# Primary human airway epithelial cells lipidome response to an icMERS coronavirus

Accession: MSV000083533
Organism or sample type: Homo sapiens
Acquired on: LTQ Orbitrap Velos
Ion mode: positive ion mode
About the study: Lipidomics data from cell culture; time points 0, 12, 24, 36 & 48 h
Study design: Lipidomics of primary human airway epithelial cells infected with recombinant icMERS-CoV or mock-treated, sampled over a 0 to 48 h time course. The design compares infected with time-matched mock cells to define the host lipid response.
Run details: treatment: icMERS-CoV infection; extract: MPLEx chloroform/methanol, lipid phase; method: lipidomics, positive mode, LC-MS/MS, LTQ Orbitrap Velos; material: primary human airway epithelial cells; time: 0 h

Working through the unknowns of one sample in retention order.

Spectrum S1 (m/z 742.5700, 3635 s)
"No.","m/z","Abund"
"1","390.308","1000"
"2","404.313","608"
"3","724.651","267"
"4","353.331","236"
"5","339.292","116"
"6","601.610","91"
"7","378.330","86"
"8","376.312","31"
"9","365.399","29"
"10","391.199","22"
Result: Composition C42H81NO7P+; not identified further. A better scan would help confirm this.

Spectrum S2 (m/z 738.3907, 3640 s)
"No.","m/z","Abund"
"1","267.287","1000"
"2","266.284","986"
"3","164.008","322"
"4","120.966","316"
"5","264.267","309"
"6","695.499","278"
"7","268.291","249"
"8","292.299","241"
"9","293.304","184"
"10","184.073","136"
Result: No confident formula. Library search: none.

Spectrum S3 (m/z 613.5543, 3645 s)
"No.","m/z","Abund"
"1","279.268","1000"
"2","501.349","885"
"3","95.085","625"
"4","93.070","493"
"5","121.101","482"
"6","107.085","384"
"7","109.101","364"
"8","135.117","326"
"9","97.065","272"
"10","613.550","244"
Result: Low-mass fragments fit 135.117 C10H15+, 121.101 C9H13+, 109.101 C8H13+, 107.085 C8H11+, 95.085 C7H11+, 93.070 C7H9+. No confident formula. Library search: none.

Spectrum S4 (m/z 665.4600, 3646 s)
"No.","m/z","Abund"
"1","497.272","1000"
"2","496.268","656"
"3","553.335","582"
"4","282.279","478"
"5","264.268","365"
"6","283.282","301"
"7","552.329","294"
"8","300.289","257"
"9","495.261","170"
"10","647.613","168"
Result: Tentative composition C42H64O4P+. The selected precursor is its M+2 isotope peak.

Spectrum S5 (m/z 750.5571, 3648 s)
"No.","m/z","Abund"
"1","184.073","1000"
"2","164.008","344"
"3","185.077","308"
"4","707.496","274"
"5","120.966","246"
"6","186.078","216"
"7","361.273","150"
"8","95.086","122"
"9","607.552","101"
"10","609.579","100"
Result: Low-mass fragments fit 95.086 C7H11+. No confident formula. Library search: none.

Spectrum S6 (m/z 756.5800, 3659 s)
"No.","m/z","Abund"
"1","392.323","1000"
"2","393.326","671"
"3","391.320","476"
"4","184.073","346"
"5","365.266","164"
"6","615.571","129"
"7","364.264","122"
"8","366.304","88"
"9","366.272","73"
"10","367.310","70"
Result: Tentative composition C43H81NO7P+. The selected precursor is its M+2 isotope peak. (p = 0.52)

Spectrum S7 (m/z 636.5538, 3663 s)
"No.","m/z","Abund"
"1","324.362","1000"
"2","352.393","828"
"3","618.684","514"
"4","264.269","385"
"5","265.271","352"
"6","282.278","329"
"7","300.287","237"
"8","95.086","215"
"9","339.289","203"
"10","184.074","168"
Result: Assigned ions: 352.393 C24H50N+, 324.362 C22H46N+, 264.269 C18H34N+. Tentative composition C39H74NO5+. (p = 0.51)

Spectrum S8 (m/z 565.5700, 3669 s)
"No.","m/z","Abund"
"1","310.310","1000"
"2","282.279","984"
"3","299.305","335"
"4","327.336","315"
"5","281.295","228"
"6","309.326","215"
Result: Fragment formulas: 310.310 C20H40NO+, 299.305 C18H39N2O+, 282.279 C18H36NO+. Likely N-[2-(hexadecanoylamino)ethyl]octadecanamide, CCCCCCCCCCCCCCCCCC(=O)NCCNC(=O)CCCCCCCCCCCCCCC or a close isomer (C36H72N2O2, [M+H]+). Class: Fatty Acyls. (p = 0.73).
Chance of each structure for C36H72N2O2 [M+H]+: 73% N-[2-(hexadecanoylamino)ethyl]octadecanamide, CCCCCCCCCCCCCCCCCC(=O)NCCNC(=O)CCCCCCCCCCCCCCC; 27% other
